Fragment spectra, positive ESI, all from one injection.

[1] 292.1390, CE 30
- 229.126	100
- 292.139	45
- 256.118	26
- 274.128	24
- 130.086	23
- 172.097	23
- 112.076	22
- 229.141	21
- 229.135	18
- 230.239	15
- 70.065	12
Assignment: Losses from the precursor: H2O to 274.128, 2 H2O to 256.118, C6H10O5 to 130.086, C6H12O6 to 112.076. Small ions: 172.097 C8H14NO3+, 130.086 C6H12NO2+, 112.076 C6H10NO+, 70.065 C4H8N+. Formula: undetermined. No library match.

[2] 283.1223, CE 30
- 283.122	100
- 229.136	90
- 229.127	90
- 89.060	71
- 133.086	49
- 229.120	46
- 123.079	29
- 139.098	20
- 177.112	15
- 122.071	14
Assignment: Small ions: 139.098 C6H11N4+, 133.086 C6H13O3+, 122.071 C6H8N3+, 89.060 C4H9O2+. Commonly read as 133.086 (polyethylene glycol unit), 89.060 (polyethylene glycol unit), though other structures fit. Formula: undetermined. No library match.

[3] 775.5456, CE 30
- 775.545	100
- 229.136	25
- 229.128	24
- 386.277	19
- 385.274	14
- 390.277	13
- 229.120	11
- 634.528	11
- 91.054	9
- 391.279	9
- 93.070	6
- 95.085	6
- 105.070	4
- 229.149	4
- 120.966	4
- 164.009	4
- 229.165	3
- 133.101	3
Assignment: Losses from the precursor: C2H8NO4P to 634.528. Ion formula C45H77NO7P+; adduct and structure open. The selected precursor is its M+1 isotope peak.
